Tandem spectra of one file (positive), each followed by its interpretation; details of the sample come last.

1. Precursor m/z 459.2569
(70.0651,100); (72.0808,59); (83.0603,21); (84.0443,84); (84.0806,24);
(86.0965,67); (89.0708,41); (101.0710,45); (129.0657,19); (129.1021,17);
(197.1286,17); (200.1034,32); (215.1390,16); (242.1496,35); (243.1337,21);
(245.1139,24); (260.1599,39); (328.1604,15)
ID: Ion C19H35N6O7+, likely [M+H]+ of C19H34N6O7; structure open. Estimated probability 0.89. Elutes at 1.7 min.

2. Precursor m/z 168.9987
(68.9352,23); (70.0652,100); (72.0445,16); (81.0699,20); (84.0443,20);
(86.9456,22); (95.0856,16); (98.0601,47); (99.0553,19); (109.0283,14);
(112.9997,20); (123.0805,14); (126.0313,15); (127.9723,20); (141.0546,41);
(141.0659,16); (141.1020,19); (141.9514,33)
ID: Unknown. Elutes at 5.9 min.

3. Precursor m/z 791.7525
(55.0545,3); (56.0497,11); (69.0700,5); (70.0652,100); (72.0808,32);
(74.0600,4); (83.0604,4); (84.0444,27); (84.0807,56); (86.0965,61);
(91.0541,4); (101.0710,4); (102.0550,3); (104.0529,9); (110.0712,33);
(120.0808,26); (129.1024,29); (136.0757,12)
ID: Fragments with one fitting formula: 129.1024 C6H13N2O+, 120.0808 C8H10N+, 110.0712 C5H8N3+, 86.0965 C5H12N+, 84.0807 C5H10N+, 84.0444 C4H6NO+, 72.0808 C4H10N+, 70.0652 C4H8N+. Elutes at 5.9 min.

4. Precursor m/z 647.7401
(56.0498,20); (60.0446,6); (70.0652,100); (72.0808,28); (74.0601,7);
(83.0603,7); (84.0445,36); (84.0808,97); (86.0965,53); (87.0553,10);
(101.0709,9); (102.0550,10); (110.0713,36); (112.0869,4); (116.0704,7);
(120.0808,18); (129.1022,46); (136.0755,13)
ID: Fragments with one fitting formula: 129.1022 C6H13N2O+, 110.0713 C5H8N3+, 86.0965 C5H12N+, 84.0808 C5H10N+, 84.0445 C4H6NO+, 72.0808 C4H10N+, 70.0652 C4H8N+, 56.0498 C3H6N+. Elutes at 6.2 min.

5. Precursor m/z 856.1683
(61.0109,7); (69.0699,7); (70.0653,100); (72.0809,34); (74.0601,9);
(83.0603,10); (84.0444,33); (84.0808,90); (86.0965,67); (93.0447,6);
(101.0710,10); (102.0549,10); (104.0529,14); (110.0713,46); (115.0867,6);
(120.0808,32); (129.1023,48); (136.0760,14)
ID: Fragments with one fitting formula: 129.1023 C6H13N2O+, 120.0808 C8H10N+, 110.0713 C5H8N3+, 86.0965 C5H12N+, 84.0808 C5H10N+, 84.0444 C4H6NO+, 72.0809 C4H10N+, 70.0653 C4H8N+. Elutes at 6.2 min.

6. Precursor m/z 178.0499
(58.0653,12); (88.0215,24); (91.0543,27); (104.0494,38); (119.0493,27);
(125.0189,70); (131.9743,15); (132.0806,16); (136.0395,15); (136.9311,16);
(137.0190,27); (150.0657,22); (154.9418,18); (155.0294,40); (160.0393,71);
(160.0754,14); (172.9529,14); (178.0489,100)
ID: Mass differences fit H2O to 160.0393, C2H2O to 136.0395, C2H2O3 to 104.0494. Tentative composition C9H8NO3+. Elutes at 6.6 min.

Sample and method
MS platform: Q Exactive
Method: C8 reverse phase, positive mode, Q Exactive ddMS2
Run type: pooled QC
Title: Mice GIMap Small-Intestine Positive
Accession: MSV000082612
